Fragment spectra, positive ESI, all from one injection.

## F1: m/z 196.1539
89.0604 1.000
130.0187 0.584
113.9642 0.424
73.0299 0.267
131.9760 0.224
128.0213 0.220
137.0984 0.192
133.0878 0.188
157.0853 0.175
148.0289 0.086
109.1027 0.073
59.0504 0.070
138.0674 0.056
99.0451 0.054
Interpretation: C8H22NO4+; most likely C8H18O4 as [M+NH4]+. No structure assigned. Some main peaks are unassigned, so the spectrum may be mixed. It comes off at 437 s.

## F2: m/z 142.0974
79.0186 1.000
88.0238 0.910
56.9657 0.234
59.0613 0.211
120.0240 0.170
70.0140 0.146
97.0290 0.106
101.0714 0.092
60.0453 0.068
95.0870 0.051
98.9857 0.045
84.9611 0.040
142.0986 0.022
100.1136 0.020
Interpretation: C6H12N3O+; most likely C6H11N3O as [M+H]+. No structure assigned. Some main peaks are unassigned, so the spectrum may be mixed. It comes off at 437 s.

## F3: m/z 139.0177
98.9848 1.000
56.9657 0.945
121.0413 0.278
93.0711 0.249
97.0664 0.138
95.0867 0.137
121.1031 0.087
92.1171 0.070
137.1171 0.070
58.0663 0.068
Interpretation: Probably not a sample metabolite as such: calcium adduct ion, CaC4H7N2O+. A better scan would help confirm this. It comes off at 437 s.

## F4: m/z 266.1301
266.1308 1.000 "precursor"
125.0155 0.631 "C7H6Cl+"
98.9847 0.469
126.1280 0.341 "C8H16N+"
195.0574 0.222 "C11H12ClO+ loss of C4H9N"
138.9965 0.175
127.0125 0.156
70.0659 0.117 "C4H8N+"
59.0500 0.064 "C3H7O+"
153.0104 0.056 "C8H6ClO+"
140.9935 0.054
90.9781 0.053
84.0823 0.049 "C5H10N+"
126.0205 0.044
Interpretation: [M+H]+ of C15H20ClNO; best candidate, uncertain: 1-(4-chlorophenyl)-2-pyrrolidin-1-ylpentan-1-one, CCCC(C(=O)c1ccc(Cl)cc1)N1CCCC1. It comes off at 437 s.
Structure candidates for C15H20ClNO [M+H]+, most likely first: 1-(4-chlorophenyl)-2-pyrrolidin-1-ylpentan-1-one, CCCC(C(=O)c1ccc(Cl)cc1)N1CCCC1 0.57; something else 0.43

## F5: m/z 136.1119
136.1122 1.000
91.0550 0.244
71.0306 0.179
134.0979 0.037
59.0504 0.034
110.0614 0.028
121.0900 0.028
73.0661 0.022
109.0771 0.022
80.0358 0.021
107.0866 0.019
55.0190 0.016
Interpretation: The ion is C9H14N+. It comes off at 437 s.

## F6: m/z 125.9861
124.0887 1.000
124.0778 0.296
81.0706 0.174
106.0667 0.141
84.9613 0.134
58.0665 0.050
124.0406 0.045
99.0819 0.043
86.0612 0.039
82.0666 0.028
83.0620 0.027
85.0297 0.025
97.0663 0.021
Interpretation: Formula: undetermined. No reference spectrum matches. It comes off at 438 s.

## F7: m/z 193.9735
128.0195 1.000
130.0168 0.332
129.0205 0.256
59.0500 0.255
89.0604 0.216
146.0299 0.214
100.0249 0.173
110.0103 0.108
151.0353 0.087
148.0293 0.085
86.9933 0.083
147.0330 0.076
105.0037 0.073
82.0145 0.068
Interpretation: Formula: undetermined. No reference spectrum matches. It comes off at 438 s.

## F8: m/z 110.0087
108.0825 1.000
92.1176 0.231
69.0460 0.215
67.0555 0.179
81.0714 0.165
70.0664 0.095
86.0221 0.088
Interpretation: Formula: undetermined. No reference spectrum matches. It comes off at 438 s.

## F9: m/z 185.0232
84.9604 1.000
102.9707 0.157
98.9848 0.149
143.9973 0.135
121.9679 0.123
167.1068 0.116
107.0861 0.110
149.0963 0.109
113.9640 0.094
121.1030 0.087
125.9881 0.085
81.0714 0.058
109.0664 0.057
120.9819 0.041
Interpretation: Probably not a sample metabolite as such: calcium adduct ion, CaC6H8N3Na+. It comes off at 439 s.

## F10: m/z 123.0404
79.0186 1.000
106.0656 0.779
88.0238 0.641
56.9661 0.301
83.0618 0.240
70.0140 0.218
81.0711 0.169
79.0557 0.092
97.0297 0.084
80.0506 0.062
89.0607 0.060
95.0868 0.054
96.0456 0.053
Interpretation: Formula: undetermined. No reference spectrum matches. It comes off at 440 s.

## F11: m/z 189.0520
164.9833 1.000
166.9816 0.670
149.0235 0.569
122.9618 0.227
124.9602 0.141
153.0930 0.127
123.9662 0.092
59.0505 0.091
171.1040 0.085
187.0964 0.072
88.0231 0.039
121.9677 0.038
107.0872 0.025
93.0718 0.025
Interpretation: Best ion formula, uncertain: C6H14KO4+. This ion alone may not settle the call. Some main peaks are unassigned, so the spectrum may be mixed. It comes off at 440 s.

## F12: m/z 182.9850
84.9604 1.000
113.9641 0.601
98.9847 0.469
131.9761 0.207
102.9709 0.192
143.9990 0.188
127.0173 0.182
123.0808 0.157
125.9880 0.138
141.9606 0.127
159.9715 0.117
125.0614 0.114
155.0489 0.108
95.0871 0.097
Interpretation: Formula: undetermined. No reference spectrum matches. It comes off at 440 s.

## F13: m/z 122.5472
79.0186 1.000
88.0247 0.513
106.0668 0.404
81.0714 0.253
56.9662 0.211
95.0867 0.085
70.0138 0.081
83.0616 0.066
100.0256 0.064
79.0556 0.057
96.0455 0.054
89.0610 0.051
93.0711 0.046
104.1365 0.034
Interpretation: Formula: undetermined. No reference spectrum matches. It comes off at 440 s.

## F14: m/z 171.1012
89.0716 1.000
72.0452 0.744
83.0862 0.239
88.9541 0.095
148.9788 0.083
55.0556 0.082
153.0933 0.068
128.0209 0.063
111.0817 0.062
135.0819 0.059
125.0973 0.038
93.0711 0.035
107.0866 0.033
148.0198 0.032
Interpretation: The ion is C9H15O3+. This ion alone may not settle the call. It comes off at 440 s.

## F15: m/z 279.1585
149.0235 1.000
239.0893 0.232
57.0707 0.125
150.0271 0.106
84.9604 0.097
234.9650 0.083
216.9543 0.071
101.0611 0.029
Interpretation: Fragments with one fitting formula: 57.0707 C4H9+. Candidate ion formulas, none certain: C16H23O4+, score 0.50. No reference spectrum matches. It comes off at 441 s.

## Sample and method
Source given for the study: Law enforcement seizures, Powder
Study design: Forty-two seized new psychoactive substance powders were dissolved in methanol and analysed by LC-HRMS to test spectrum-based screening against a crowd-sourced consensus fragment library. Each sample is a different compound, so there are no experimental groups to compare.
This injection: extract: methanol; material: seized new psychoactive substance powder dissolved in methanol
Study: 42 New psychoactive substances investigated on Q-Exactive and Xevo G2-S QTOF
Keywords: new psychoactive substances, NPS, data dependent acquisition, data independent acquisition
